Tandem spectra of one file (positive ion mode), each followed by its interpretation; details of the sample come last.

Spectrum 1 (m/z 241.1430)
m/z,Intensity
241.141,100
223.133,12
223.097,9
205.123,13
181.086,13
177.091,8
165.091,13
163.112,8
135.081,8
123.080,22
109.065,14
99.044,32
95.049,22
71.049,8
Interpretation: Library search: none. Ranked ion formulas (unconfirmed): C13H21O4+ 0.82. Under C13H21O4+: assigned ions: 223.133 C13H19O3+, 205.123 C13H17O2+, 181.086 C10H13O3+, 177.091 C11H13O2+, 165.091 C10H13O2+, 163.112 C11H15O+, 135.081 C9H11O+, 123.080 C8H11O+, 109.065 C7H9O+, 99.044 C5H7O2+, 95.049 C6H7O+, 71.049 C4H7O+. Mass differences fit H2O to 223.133. Elutes at 2.1 min.

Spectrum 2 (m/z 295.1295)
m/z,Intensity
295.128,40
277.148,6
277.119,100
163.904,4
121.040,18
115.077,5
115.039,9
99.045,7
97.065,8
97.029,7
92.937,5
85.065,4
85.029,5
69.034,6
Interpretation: Ion formula probably C14H19N2O5+. This scan alone may not settle the call. Elutes at 2.1 min.
Peak formulas, by exact mass: 69.034 C4H5O+ | 85.029 C4H5O2+ | 85.065 C5H9O+ | 97.029 C5H5O2+ (loss of C9H14N2O3) | 97.065 C6H9O+ (loss of C8H10N2O4) | 99.045 C5H7O2+ (loss of C9H12N2O3) | 115.039 C5H7O3+ (loss of C9H12N2O2) | 121.040 C6H5N2O+ (loss of C8H14O4) | 277.119 C14H17N2O4+ (loss of H2O) | 295.128 C14H19N2O5+ precursor

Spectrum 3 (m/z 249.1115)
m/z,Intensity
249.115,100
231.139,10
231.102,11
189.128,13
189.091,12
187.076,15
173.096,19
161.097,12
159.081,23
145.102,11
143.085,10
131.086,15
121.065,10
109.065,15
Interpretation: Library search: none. Ranked ion formulas (unconfirmed): C9H18ClN4O2+ 0.10. Mass differences fit H2O to 231.102, C2H4O2 to 189.091. By mass alone: 145.102 C11H13+, 143.085 C11H11+, 131.086 C10H11+, 121.065 C8H9O+, 109.065 C7H9O+. Elutes at 2.3 min.

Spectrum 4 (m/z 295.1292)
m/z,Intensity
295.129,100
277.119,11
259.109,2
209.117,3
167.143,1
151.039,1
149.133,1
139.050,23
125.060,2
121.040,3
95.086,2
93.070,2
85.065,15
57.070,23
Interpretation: Ion C14H19N2O5+, likely [M+H]+ of C14H18N2O5; structure open. Elutes at 2.4 min.
Peak formulas, by exact mass: 57.070 C4H9+ | 85.065 C5H9O+ | 93.070 C7H9+ | 95.086 C7H11+ | 121.040 C6H5N2O+ (loss of C8H14O4) | 125.060 C7H9O2+ (loss of C7H10N2O3) | 139.050 C6H7N2O2+ (loss of C8H12O3) | 149.133 C11H17+ (loss of C3H2N2O5) | 151.039 C8H7O3+ (loss of C6H12N2O2) | 167.143 C11H19O+ (loss of C3N2O4) | 209.117 C12H17O3+ (loss of C2H2N2O2) | 259.109 C14H15N2O3+ (loss of 2 H2O) | 277.119 C14H17N2O4+ (loss of H2O) | 295.129 C14H19N2O5+ precursor

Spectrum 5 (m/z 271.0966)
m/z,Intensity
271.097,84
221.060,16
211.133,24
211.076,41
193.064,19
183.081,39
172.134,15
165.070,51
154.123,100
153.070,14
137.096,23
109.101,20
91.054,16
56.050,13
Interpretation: The ion is C16H15O4+. Elutes at 2.5 min.
Peak formulas, by exact mass: 91.054 C7H7+ (loss of C9H8O4) | 153.070 C12H9+ (loss of C4H6O4) | 165.070 C13H9+ (loss of C3H6O4) | 183.081 C13H11O+ (loss of C3H4O3) | 193.064 C14H9O+ (loss of C2H6O3) | 211.076 C14H11O2+ (loss of C2H4O2) | 221.060 C15H9O2+ (loss of CH6O2) | 271.097 C16H15O4+ precursor

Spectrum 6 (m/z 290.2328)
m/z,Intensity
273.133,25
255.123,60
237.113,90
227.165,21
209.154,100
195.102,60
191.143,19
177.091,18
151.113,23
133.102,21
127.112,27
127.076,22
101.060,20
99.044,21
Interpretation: Ion formula probably C15H32NO4+. Elutes at 2.5 min.
Peak formulas, by exact mass: 99.044 C5H7O2+ (loss of C10H25NO2) | 101.060 C5H9O2+ (loss of C10H23NO2) | 127.076 C7H11O2+ (loss of C8H21NO2) | 127.112 C8H15O+ (loss of C7H17NO3) | 133.102 C10H13+ (loss of C5H19NO4) | 151.113 C10H15O+ (loss of C5H17NO3) | 191.143 C13H19O+ (loss of C2H13NO3) | 209.154 C13H21O2+ (loss of C2H11NO2) | 227.165 C13H23O3+ (loss of C2H9NO)

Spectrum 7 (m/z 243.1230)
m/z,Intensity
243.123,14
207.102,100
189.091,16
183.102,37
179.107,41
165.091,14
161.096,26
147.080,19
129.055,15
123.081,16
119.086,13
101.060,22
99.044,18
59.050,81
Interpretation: Ion C12H19O5+, likely [M+H]+ of C12H18O5; structure open. Elutes at 2.7 min.
Peak formulas, by exact mass: 59.050 C3H7O+ (loss of C9H12O4) | 99.044 C5H7O2+ (loss of C7H12O3) | 101.060 C5H9O2+ (loss of C7H10O3) | 119.086 C9H11+ (loss of C3H8O5) | 123.081 C8H11O+ (loss of C4H8O4) | 129.055 C6H9O3+ (loss of C6H10O2) | 147.080 C10H11O+ (loss of C2H8O4) | 161.096 C11H13O+ (loss of CH6O4) | 165.091 C10H13O2+ (loss of C2H6O3) | 179.107 C11H15O2+ (loss of CH2O2 + H2O) | 183.102 C10H15O3+ (loss of C2H4O2) | 189.091 C12H13O2+ (loss of 3 H2O) | 207.102 C12H15O3+ (loss of 2 H2O) | 243.123 C12H19O5+ precursor

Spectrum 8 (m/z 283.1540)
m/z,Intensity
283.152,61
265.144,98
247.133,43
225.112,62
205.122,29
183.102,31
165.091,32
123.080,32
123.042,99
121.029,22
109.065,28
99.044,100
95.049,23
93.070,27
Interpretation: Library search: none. No formula scored well. Mass differences fit H2O to 265.144, 2 H2O to 247.133. By mass alone: 165.091 C10H13O2+, 123.080 C8H11O+, 109.065 C7H9O+, 99.044 C5H7O2+, 95.049 C6H7O+, 93.070 C7H9+. Elutes at 2.7 min.

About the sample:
Organism or sample type: Homo sapiens
MS platform: Q Exactive
Material: skin swab
Study: Pharm vs Control Skin study
Accession: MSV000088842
